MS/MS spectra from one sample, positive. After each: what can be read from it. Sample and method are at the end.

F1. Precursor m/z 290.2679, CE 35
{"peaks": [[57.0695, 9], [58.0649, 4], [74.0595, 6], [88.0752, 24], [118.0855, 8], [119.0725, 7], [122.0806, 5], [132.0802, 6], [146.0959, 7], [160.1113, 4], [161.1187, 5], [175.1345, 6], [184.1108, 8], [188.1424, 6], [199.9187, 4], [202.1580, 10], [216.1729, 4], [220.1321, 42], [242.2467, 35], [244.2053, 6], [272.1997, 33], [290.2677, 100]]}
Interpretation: Ion formula probably C16H36NO3+. The spectrum may be mixed. RT = 2.7 min

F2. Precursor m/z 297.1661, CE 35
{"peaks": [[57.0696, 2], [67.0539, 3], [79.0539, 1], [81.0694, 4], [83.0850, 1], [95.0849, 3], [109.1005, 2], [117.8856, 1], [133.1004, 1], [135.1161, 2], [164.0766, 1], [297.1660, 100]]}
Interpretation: Likely formula C14H26O5 ([M+Na]+, ion C14H26NaO5+). This ion alone may not settle the call. RT = 2.4 min.
Peak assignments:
297.1660 = precursor
135.1161 = C10H15+ (C4H11NaO5 lost)
133.1004 = C10H13+ (C4H13NaO5 lost)
109.1005 = C8H13+ (C6H13NaO5 lost)
95.0849 = C7H11+
83.0850 = C6H11+
81.0694 = C6H9+
79.0539 = C6H7+
67.0539 = C5H7+
57.0696 = C4H9+

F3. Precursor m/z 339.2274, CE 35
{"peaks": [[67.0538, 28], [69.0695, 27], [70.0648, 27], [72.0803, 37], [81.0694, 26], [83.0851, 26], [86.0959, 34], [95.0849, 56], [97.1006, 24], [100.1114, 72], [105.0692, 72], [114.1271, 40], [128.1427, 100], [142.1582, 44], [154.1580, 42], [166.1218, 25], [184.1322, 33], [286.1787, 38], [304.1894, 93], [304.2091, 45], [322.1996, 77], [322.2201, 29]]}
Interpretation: Mass differences fit NH3 to 322.1996, H2O + NH3 to 304.1894. Candidate ion formulas, none certain: C18H31N2O4+ 0.86. If C18H31N2O4+: assigned ions: 322.1996 C18H28NO4+, 304.1894 C18H26NO3+, 286.1787 C18H24NO2+, 184.1322 C10H18NO2+, 166.1218 C10H16NO+, 154.1580 C10H20N+, 142.1582 C9H20N+, 128.1427 C8H18N+, 114.1271 C7H16N+, 105.0692 C8H9+, 100.1114 C6H14N+, 97.1006 C7H13+, 95.0849 C7H11+, 86.0959 C5H12N+, 83.0851 C6H11+, 81.0694 C6H9+, 72.0803 C4H10N+, 70.0648 C4H8N+, 69.0695 C5H9+, 67.0538 C5H7+. The spectrum may be mixed. RT = 2.6 min

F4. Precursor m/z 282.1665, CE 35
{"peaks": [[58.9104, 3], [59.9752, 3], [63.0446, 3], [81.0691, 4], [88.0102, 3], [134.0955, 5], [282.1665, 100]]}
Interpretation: Likely formula C13H25NO4 ([M+Na]+, ion C13H25NNaO4+). This ion alone may not settle the call. RT = 2.5 min.
Peak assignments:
282.1665 = precursor
134.0955 = C9H12N+ (C4H13NaO4 lost)
81.0691 = C6H9+
63.0446 = C2H7O2+

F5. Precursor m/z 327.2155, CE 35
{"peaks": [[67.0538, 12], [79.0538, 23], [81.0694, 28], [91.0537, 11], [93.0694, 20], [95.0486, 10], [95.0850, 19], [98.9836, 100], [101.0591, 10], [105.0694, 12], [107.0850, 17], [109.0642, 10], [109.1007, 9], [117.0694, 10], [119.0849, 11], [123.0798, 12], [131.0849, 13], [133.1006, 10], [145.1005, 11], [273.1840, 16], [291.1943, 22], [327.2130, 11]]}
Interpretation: Likely formula C18H30O5 ([M+H]+, ion C18H31O5+). RT = 2.6 min.
Peak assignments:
327.2130 = precursor
291.1943 = C18H27O3+ (2 H2O lost)
273.1840 = C18H25O2+ (3 H2O lost)
145.1005 = C11H13+ (C7H18O5 lost)
133.1006 = C10H13+ (C8H18O5 lost)
131.0849 = C10H11+ (C8H20O5 lost)
123.0798 = C8H11O+
119.0849 = C9H11+
117.0694 = C9H9+
109.1007 = C8H13+
109.0642 = C7H9O+
107.0850 = C8H11+
105.0694 = C8H9+
101.0591 = C5H9O2+
95.0850 = C7H11+
95.0486 = C6H7O+
93.0694 = C7H9+
91.0537 = C7H7+
81.0694 = C6H9+
79.0538 = C6H7+
67.0538 = C5H7+

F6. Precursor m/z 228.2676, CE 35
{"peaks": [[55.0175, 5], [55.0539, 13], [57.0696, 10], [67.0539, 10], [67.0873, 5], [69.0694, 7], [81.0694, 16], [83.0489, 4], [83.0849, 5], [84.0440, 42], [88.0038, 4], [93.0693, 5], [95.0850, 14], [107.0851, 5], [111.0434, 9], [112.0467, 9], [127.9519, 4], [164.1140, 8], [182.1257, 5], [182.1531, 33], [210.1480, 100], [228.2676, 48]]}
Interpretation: Ion formula probably C15H34N+. Much of the strong signal is not assigned to this ion. The spectrum may be mixed. RT = 2.3 min

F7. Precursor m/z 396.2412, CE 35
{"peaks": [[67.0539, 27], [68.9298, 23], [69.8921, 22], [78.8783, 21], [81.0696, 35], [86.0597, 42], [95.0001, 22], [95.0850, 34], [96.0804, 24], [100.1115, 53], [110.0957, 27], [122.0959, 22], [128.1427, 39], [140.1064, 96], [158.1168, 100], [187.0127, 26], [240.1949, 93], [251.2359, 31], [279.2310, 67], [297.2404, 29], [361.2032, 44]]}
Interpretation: Mass differences fit H2O + NH3 to 361.2032. The spectrum may be mixed. RT = 2.7 min

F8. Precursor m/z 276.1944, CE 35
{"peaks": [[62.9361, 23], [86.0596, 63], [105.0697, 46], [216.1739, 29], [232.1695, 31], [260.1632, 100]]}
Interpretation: Likely formula C17H25NO2 ([M+H]+, ion C17H26NO2+). RT = 2.7 min.
Peak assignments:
260.1632 = C16H22NO2+ (CH4 lost)
216.1739 = C15H22N+ (C2H4O2 lost)
105.0697 = C8H9+ (C9H17NO2 lost)
86.0596 = C4H8NO+ (C13H18O lost)
Ranked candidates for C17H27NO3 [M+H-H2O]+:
Embutramide, CCC(CC)(CNC(=O)CCCO)c1cccc(OC)c1 (0.12)
something else (0.88)

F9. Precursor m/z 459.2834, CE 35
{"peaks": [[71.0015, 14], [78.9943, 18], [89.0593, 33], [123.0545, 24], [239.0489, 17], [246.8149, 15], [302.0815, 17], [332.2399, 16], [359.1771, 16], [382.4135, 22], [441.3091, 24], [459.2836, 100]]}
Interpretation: Ion formula probably C24H40N2NaO5+. This ion alone may not settle the call. RT = 2.7 min

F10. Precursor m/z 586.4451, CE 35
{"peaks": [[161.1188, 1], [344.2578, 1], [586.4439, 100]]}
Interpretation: Ion formula probably C36H60NO5+. A better scan would help confirm this. RT = 2.4 min.
Peak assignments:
586.4439 = precursor
344.2578 = C22H34NO2+
161.1188 = C11H15N+•

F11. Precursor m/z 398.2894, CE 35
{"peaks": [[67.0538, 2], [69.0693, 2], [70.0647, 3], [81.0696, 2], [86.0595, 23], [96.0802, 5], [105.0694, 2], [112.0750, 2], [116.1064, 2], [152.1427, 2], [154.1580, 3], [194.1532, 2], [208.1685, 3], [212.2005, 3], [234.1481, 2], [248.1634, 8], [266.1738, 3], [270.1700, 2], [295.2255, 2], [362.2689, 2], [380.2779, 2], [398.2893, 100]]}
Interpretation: Ion formula probably C22H40NO5+. A better scan would help confirm this. RT = 2.4 min.
Peak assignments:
398.2893 = precursor
380.2779 = C22H38NO4+ (H2O lost)
295.2255 = C18H31O3+ (C4H9NO2 lost)
266.1738 = C15H24NO3+ (C7H16O2 lost)
212.2005 = C13H26NO+ (C9H14O4 lost)
208.1685 = C13H22NO+ (C9H18O4 lost)
194.1532 = C12H20NO+
154.1580 = C10H20N+
152.1427 = C10H18N+
116.1064 = C6H14NO+
112.0750 = C6H10NO+
105.0694 = C8H9+
96.0802 = C6H10N+
86.0595 = C4H8NO+
81.0696 = C6H9+
70.0647 = C4H8N+
69.0693 = C5H9+
67.0538 = C5H7+

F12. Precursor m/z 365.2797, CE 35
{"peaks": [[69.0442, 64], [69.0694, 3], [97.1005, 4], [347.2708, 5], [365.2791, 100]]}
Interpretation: Likely formula C21H36N2O3 ([M+H]+, ion C21H37N2O3+). RT = 2.3 min.
Peak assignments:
365.2791 = precursor
97.1005 = C7H13+
69.0694 = C5H9+
69.0442 = C3H5N2+

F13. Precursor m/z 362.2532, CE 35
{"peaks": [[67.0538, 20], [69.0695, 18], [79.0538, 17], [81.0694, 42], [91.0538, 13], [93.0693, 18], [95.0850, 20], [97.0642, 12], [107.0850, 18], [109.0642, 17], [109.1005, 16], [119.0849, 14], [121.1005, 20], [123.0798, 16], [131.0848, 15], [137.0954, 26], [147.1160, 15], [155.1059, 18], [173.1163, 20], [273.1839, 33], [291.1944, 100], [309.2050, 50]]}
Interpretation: [M+NH4]+ of C18H32O6; a weak lead is delta14-9-PhytoF, CCC(O)C=CC(O)C1CC(O)C(CCCCCCCC(=O)O)O1 or something close to it. RT = 2.6 min.
Peak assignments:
309.2050 = C18H29O4+ (2 H2O + NH3 lost)
291.1944 = C18H27O3+ (H9NO3 lost)
273.1839 = C18H25O2+ (H11NO4 lost)
173.1163 = C9H17O3+ (C9H19NO3 lost)
155.1059 = C9H15O2+
147.1160 = C11H15+
137.0954 = C9H13O+
131.0848 = C10H11+
123.0798 = C8H11O+
121.1005 = C9H13+
119.0849 = C9H11+
109.1005 = C8H13+
109.0642 = C7H9O+
107.0850 = C8H11+
97.0642 = C6H9O+
95.0850 = C7H11+
93.0693 = C7H9+
91.0538 = C7H7+
81.0694 = C6H9+
79.0538 = C6H7+
69.0695 = C5H9+
67.0538 = C5H7+
Ranked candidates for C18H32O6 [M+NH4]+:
delta14-10-PhytoF, CCC(O)C=CC1OC(C(O)CCCCCCCC(=O)O)CC1O (0.13)
delta14-9-PhytoF, CCC(O)C=CC(O)C1CC(O)C(CCCCCCCC(=O)O)O1 (0.09)
delta10-13-PhytoF, CCC1OC(C(O)C=CC(O)CCCCCCCC(=O)O)CC1O (0.04)
FA 18:2+4O, CCC(O)C1CC(O)C(C=CC(O)CCCCCCCC(=O)O)O1 (0.04)
something else (0.70)

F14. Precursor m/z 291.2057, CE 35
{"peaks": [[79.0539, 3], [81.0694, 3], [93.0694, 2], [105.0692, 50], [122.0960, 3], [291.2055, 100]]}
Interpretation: Ion formula probably C17H27N2O2+. RT = 2.9 min.
Peak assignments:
291.2055 = precursor
122.0960 = C8H12N+ (C9H15NO2 lost)
105.0692 = C8H9+ (C9H18N2O2 lost)
93.0694 = C7H9+ (C10H18N2O2 lost)
81.0694 = C6H9+
79.0539 = C6H7+

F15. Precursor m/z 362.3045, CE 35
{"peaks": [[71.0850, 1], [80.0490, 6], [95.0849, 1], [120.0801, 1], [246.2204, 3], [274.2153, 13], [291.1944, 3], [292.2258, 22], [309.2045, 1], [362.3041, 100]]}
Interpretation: Candidate ion formulas, none certain: C23H40NO2+ 0.87. If right, neutral C23H39NO2, [M+H]+. If C23H40NO2+: assigned ions: 292.2258 C18H30NO2+, 274.2153 C18H28NO+, 246.2204 C17H28N+, 120.0801 C8H10N+, 95.0849 C7H11+, 80.0490 C5H6N+, 71.0850 C5H11+. RT = 2.4 min

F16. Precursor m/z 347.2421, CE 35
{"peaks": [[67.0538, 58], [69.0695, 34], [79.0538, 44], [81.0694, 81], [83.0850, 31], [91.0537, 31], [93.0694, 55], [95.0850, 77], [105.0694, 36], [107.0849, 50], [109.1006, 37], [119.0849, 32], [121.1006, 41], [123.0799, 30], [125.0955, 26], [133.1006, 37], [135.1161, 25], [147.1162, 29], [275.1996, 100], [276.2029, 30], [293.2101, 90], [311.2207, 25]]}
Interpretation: Likely formula C18H34O6 ([M+H]+, ion C18H35O6+). Class: Fatty Acyls. RT = 2.6 min.
Peak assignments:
311.2207 = C18H31O4+ (2 H2O lost)
293.2101 = C18H29O3+ (3 H2O lost)
275.1996 = C18H27O2+ (H8O4 lost)
147.1162 = C11H15+
135.1161 = C10H15+
133.1006 = C10H13+
125.0955 = C8H13O+
123.0799 = C8H11O+
121.1006 = C9H13+
119.0849 = C9H11+
109.1006 = C8H13+
107.0849 = C8H11+
105.0694 = C8H9+
95.0850 = C7H11+
93.0694 = C7H9+
91.0537 = C7H7+
83.0850 = C6H11+
81.0694 = C6H9+
79.0538 = C6H7+
69.0695 = C5H9+
67.0538 = C5H7+
Ranked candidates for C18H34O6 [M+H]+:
Phloionic acid, O=C(O)CCCCCCCC(O)C(O)CCCCCCCC(=O)O (0.30)
something else (0.70)

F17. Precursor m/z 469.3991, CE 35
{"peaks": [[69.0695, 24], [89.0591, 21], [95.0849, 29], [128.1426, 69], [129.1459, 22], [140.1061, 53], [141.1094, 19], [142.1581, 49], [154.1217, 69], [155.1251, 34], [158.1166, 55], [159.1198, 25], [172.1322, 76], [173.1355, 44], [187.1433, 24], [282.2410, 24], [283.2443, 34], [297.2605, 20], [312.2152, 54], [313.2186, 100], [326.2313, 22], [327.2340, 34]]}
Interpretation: No annotation. RT = 2.7 min

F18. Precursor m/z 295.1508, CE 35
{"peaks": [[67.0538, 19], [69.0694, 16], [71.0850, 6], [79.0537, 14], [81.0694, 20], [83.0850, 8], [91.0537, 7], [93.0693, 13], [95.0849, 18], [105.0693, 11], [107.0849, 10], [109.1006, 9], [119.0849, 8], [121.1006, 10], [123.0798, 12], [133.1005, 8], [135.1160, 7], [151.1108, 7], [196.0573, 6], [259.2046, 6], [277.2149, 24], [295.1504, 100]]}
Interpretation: Ion formula probably C14H24NaO5+. The spectrum may be mixed. RT = 2.4 min.
Peak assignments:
295.1504 = precursor
151.1108 = C10H15O+ (C4H9NaO4 lost)
135.1160 = C10H15+ (C4H9NaO5 lost)
133.1005 = C10H13+ (C4H11NaO5 lost)
123.0798 = C8H11O+ (C6H13NaO4 lost)
121.1006 = C9H13+ (C5H11NaO5 lost)
119.0849 = C9H11+ (C5H13NaO5 lost)
109.1006 = C8H13+ (C6H11NaO5 lost)
107.0849 = C8H11+ (C6H13NaO5 lost)
105.0693 = C8H9+ (C6H15NaO5 lost)
95.0849 = C7H11+
93.0693 = C7H9+
91.0537 = C7H7+
83.0850 = C6H11+
81.0694 = C6H9+
79.0537 = C6H7+
71.0850 = C5H11+
69.0694 = C5H9+
67.0538 = C5H7+

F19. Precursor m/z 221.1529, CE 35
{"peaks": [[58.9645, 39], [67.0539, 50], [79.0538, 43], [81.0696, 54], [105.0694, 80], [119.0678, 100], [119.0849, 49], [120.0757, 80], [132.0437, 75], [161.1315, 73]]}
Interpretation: Ion formula probably C14H21O2+. RT = 2.5 min.
Peak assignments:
161.1315 = C12H17+ (C2H4O2 lost)
119.0849 = C9H11+ (C5H10O2 lost)
105.0694 = C8H9+ (C6H12O2 lost)
81.0696 = C6H9+ (C8H12O2 lost)
79.0538 = C6H7+ (C8H14O2 lost)
67.0539 = C5H7+ (C9H14O2 lost)
Ranked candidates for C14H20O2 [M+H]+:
4-tetracyclo[6.2.1.13,6.02,7]dodecanyl acetate, CC(=O)OC1CC2CC1C1C3CCC(C3)C21 (0.07)
(4-methyl-1-phenylpentan-2-yl) acetate, CC(=O)OC(Cc1ccccc1)CC(C)C (0.04)
(3-methyl-4-phenylpentyl) acetate, CC(=O)OCCC(C)C(C)c1ccccc1 (0.03)
something else (0.86)

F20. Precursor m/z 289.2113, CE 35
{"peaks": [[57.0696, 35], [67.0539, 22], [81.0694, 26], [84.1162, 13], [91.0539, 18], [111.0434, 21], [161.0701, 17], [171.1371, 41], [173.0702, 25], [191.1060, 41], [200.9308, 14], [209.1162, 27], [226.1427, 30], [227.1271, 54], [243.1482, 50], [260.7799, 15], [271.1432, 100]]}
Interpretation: Ion formula probably C14H29N2O4+. This ion alone may not settle the call. Much of the strong signal is not assigned to this ion. The spectrum may be mixed. RT = 2.3 min

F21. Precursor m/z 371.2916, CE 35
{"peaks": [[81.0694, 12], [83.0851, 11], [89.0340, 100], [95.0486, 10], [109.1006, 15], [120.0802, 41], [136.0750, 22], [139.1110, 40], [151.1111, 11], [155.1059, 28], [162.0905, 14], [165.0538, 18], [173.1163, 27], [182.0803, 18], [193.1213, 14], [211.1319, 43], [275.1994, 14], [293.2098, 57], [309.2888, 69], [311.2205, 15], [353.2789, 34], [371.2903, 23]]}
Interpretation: Unassigned. The spectrum may be mixed. RT = 2.6 min

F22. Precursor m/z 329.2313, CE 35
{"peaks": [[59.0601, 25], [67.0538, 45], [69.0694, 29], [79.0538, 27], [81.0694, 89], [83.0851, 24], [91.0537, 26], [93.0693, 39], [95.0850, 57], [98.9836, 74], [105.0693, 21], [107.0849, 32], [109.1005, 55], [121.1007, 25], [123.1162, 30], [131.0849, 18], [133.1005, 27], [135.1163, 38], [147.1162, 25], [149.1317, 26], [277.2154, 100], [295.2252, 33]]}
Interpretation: Ion formula C18H33O5+; adduct and structure open. RT = 2.6 min.
Peak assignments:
149.1317 = C11H17+ (C7H16O5 lost)
147.1162 = C11H15+ (C7H18O5 lost)
135.1163 = C10H15+ (C8H18O5 lost)
133.1005 = C10H13+ (C8H20O5 lost)
131.0849 = C10H11+ (C8H22O5 lost)
123.1162 = C9H15+
121.1007 = C9H13+
109.1005 = C8H13+
107.0849 = C8H11+
105.0693 = C8H9+
95.0850 = C7H11+
93.0693 = C7H9+
91.0537 = C7H7+
83.0851 = C6H11+
81.0694 = C6H9+
79.0538 = C6H7+
69.0694 = C5H9+
67.0538 = C5H7+

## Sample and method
Organism or sample type: Homo sapiens
Instrument: Obitrap ID-X Tribrid
Material: tibial bone
Method: HILIC, positive ESI, metabolomics
Time: 872 days post-mortem
Clinical group: deceased body donor
Decomposition stage: Skeletonised
Data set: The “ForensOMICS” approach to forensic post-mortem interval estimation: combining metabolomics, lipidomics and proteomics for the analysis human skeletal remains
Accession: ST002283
